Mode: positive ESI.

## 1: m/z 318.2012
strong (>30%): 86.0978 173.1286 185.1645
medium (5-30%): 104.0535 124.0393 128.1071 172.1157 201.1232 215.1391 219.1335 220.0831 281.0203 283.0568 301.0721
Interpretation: Small ions: 86.0978 C5H12N+. Possible markers: 86.0978 (leucine or isoleucine immonium). Ranked ion formulas (unconfirmed): C14H28N3O5+ (score 0.10, explains 63%). Observed at 0.7 min.

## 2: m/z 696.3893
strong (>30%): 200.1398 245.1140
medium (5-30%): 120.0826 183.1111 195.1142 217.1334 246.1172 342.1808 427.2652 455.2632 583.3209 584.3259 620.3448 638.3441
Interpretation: Unassigned. Observed at 5.6 min.

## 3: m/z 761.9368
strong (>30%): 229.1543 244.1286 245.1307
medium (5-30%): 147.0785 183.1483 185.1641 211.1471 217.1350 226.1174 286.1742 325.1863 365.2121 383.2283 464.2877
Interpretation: No confident match or formula. Observed at 5.6 min.

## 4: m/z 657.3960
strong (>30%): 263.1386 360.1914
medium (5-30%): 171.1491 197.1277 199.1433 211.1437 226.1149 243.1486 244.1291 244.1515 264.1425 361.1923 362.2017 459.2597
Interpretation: [M+H]+ of C34H52N6O7; a weak lead is CC(C)C(N)C(=O)NC(C(=O)NC(C(=O)N1CCCC1C(=O)N1CCCC1C(=O)NC(Cc1ccccc1)C(=O)O)C(C)C)C(C)C or something close to it. Likely class: Polypeptides. Confidence 0.69. Observed at 4.9 min.
Candidates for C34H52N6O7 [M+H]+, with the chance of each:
  CC(C)C(N)C(=O)NC(C(=O)NC(C(=O)N1CCCC1C(=O)N1CCCC1C(=O)NC(Cc1ccccc1)C(=O)O)C(C)C)C(C)C: 0.69
  not listed: 0.31

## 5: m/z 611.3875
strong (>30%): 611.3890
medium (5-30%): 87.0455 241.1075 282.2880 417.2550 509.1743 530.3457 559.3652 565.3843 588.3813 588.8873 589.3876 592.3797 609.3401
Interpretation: Precursor loses CH2O2 to 565.3843. Small ions: 87.0455 C4H7O2+. Observed at 8.8 min.

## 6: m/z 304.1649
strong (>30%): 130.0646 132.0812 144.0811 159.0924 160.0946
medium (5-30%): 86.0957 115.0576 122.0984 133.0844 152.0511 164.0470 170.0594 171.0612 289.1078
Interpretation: Ion C16H22N3O3+, likely [M+H]+ of C16H21N3O3; structure open. A better scan would help confirm this. Confidence 0.74. Observed at 3.2 min.
Candidates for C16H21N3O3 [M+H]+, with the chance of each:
  tryptophylvaline, CC(C)C(NC(=O)C(N)Cc1c[nH]c2ccccc12)C(=O)O: 0.15
  not listed: 0.85

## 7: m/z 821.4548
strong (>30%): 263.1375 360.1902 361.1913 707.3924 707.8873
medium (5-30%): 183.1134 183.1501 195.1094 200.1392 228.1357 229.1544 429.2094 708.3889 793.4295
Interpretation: Precursor loses C2H4 to 793.4295. Observed at 5.5 min.

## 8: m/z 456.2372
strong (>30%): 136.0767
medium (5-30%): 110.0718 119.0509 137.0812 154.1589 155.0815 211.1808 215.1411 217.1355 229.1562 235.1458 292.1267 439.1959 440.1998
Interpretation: Small ions: 154.1589 C10H20N+. Observed at 5.2 min.

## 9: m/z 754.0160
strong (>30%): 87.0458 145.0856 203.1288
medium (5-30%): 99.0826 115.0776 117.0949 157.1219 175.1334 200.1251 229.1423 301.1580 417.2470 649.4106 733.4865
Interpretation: Small ions: 115.0776 C6H11O2+, 99.0826 C6H11O+, 87.0458 C4H7O2+. Observed at 9.3 min.

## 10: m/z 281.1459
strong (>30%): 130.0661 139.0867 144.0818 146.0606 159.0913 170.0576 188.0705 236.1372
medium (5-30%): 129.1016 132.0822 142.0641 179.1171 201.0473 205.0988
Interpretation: Small ions: 144.0818 C10H10N+, 130.0661 C9H8N+. Possible markers: 130.0661 (indole methylene). Observed at 3.8 min.

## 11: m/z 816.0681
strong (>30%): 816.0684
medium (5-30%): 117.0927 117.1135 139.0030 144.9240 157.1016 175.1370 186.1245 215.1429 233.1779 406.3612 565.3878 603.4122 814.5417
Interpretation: Small ions: 117.1135 C4H13N4+. Observed at 9.4 min.

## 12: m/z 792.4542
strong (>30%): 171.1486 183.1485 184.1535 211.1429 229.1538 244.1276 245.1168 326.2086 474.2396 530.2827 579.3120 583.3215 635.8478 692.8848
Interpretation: Ion formula probably C40H63N7NaO8+. This ion alone may not settle the call. Confidence 0.57. Observed at 5.4 min.

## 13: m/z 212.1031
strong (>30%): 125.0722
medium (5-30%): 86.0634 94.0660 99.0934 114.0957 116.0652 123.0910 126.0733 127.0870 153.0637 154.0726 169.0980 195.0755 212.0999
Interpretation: Precursor loses HNCO to 169.0980. Ion C9H14N3O3+, likely [M+H]+ of C9H13N3O3; structure open. Confidence 0.75. Observed at 0.5 min.

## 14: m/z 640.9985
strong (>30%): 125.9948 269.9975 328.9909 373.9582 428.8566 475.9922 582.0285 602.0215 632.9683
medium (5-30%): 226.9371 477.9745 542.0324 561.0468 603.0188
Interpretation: Precursor loses SO3 to 561.0468. Observed at 0.0 min.

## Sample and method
Species: Staphylococcus aureus
Acquired on: maxis
Preparation in this study: Untargeted reversed-phase C18 HRLC-MS/MS on a Bruker maxis instrument.
Medium: CA-MHB
Dataset: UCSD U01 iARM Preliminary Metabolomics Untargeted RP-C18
